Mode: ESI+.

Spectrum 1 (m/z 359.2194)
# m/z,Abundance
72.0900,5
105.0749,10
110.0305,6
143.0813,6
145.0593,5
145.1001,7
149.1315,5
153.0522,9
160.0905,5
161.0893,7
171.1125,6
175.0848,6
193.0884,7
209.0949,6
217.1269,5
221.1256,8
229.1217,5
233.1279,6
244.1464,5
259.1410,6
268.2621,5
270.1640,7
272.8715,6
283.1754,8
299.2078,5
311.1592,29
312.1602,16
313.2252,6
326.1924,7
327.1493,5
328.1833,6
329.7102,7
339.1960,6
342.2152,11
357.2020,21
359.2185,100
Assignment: Ion formula probably C20H32NaO4+. A better scan would help confirm this. Retention 6.9 min.

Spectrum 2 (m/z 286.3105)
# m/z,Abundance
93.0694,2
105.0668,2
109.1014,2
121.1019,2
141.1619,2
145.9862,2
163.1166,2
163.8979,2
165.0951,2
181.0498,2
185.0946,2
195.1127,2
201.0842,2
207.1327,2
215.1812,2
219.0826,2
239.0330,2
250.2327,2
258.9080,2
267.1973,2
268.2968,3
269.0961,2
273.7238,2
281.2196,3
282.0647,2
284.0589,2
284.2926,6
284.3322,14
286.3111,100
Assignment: Ion formula probably C18H40NO+. A better scan would help confirm this. Retention 7.4 min.

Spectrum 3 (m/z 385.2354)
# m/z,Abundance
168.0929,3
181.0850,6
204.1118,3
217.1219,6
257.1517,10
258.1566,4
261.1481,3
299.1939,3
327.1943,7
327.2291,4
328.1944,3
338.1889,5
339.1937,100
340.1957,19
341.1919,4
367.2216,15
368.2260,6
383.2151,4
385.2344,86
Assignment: Ion C22H34NaO4+, likely [M+Na]+ of C22H34O4; structure open. Retention 7.7 min.
Assigned peaks: 339.1937: C20H28NaO3+ (C2H6O lost); 367.2216: C22H32NaO3+ (H2O lost); 385.2344: precursor

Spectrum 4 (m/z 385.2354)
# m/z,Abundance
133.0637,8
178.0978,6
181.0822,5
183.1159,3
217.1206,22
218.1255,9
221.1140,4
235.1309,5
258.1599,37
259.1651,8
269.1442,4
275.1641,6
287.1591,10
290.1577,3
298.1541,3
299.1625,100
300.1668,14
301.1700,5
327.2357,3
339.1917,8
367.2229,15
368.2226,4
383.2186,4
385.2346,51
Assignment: Ion formula probably C22H34NaO4+. A better scan would help confirm this. Retention 7.7 min.
Assigned peaks: 181.0822: C8H14NaO3+; 287.1591: C16H24NaO3+ (C6H10O lost); 339.1917: C20H28NaO3+ (C2H6O lost); 367.2229: C22H32NaO3+ (H2O lost); 385.2346: precursor

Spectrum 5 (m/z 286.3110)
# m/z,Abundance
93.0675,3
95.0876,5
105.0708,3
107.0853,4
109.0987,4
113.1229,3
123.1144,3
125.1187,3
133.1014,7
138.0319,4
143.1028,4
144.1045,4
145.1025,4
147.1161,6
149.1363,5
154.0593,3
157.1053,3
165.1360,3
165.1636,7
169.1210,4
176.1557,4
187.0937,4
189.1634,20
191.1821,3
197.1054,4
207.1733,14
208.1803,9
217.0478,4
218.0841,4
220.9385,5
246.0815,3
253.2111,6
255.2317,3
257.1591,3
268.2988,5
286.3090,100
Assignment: Ion formula probably C18H40NO+. A better scan would help confirm this. Retention 9.0 min.

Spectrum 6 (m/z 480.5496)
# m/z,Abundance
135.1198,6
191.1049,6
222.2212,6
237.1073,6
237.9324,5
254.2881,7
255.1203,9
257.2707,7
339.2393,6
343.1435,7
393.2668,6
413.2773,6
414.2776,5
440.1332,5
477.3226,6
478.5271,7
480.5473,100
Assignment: Ion formula probably C33H70N+. A better scan would help confirm this. Retention 10.5 min.

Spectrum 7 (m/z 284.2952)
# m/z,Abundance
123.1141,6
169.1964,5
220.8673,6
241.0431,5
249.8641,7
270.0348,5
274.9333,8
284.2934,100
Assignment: Ion formula probably C18H38NO+. Retention 10.6 min.

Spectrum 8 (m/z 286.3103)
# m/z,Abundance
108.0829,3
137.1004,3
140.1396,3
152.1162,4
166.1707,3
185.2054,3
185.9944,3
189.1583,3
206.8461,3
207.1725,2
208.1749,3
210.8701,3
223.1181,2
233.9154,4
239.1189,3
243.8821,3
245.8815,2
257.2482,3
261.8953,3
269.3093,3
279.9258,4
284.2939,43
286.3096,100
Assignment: The ion is C18H40NO+. A better scan would help confirm this. Retention 10.8 min.

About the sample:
Organism: Cyanobacteria
MS platform: maXis
Preparation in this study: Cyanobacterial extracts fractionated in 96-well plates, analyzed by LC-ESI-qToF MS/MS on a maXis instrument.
Method: LC-ESI-qToF MS/MS, maXis
Project: Cyanobacteria
